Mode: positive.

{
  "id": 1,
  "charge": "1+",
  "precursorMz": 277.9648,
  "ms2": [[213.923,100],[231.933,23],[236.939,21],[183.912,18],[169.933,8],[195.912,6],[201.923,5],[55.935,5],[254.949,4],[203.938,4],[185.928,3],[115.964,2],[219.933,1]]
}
Reads as inorganic or metal-containing ion. (p = 0.80). Eluted at 8.1 min.

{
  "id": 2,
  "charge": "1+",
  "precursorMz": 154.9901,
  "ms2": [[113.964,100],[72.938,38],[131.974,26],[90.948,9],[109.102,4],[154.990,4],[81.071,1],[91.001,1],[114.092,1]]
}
Reads as inorganic or metal-containing ion. (p = 0.80). Eluted at 8.0 min.

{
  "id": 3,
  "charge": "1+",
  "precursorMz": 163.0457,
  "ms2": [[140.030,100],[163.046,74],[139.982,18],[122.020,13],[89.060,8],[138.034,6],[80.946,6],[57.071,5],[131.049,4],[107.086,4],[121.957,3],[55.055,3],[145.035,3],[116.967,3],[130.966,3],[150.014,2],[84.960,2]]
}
No formula scored well. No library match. Eluted at 8.1 min.

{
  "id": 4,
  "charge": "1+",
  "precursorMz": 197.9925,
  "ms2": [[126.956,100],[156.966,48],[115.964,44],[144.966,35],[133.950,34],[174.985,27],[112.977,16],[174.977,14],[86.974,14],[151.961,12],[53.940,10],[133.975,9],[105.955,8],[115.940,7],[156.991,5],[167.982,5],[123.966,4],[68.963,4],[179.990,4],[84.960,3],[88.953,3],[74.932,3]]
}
Reads as inorganic or metal-containing ion. (p = 0.80). Eluted at 8.1 min.

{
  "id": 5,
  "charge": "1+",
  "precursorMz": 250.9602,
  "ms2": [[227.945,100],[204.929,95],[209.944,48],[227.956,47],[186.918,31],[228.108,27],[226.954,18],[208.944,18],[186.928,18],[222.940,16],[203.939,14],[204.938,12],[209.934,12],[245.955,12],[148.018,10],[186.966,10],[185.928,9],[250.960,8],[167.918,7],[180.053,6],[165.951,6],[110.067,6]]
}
Reads as inorganic or metal-containing ion. (p = 0.80). Eluted at 8.1 min.

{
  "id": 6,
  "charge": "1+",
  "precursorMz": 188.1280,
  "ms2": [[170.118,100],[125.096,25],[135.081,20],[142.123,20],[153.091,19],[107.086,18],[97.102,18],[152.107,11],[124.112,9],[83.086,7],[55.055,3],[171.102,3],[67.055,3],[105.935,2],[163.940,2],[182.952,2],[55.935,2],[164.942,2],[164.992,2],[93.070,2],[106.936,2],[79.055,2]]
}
Tentatively 9-amino-9-oxononanoic acid, NC(=O)CCCCCCCC(=O)O (C9H17NO3, [M+H]+). (p = 0.52). Eluted at 8.1 min.
Peak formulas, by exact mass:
- m/z 83.086 C6H11+
- m/z 97.102 C7H13+ loss of C2H5NO3
- m/z 107.086 C8H11+ loss of CH7NO3
- m/z 124.112 C8H14N+ loss of CH2O2 + H2O
- m/z 125.096 C8H13O+ loss of CH5NO2
- m/z 135.081 C9H11O+ loss of 2 H2O + NH3
- m/z 142.123 C8H16NO+ loss of CH2O2
- m/z 152.107 C9H14NO+ loss of 2 H2O
- m/z 153.091 C9H13O2+ loss of H2O + NH3
- m/z 170.118 C9H16NO2+ loss of H2O
Structure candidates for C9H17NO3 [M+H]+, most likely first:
- 52% 9-amino-9-oxononanoic acid, NC(=O)CCCCCCCC(=O)O
- 7% 8-amino-7-oxononanoic acid, CC(N)C(=O)CCCCCC(=O)O
- 5% 8-amino-2-methyl-8-oxooctanoic acid, CC(CCCCCC(N)=O)C(=O)O
- 36% something else

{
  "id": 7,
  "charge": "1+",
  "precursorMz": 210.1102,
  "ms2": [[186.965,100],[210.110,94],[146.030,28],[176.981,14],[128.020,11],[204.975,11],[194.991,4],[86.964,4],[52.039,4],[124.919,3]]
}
Composition C9H17NNaO3+; not identified further. Another ion of the same compound would help confirm this. Much of the strong signal is not assigned to this ion. Eluted at 8.1 min.

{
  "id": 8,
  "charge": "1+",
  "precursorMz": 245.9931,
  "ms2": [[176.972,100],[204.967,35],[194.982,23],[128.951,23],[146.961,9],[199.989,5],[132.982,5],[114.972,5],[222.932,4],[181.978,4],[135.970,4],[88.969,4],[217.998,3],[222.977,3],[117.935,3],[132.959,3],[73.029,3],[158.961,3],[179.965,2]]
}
Reads as inorganic or metal-containing ion. (p = 0.80). Eluted at 8.1 min.

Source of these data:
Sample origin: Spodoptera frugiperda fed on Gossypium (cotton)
Acquired on: Q Exactive
Preparation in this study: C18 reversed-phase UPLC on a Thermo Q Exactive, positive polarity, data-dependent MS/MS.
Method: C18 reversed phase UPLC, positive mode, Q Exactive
Material: larval midgut content
Data set: Massive Cotton pos gutcontent faeces
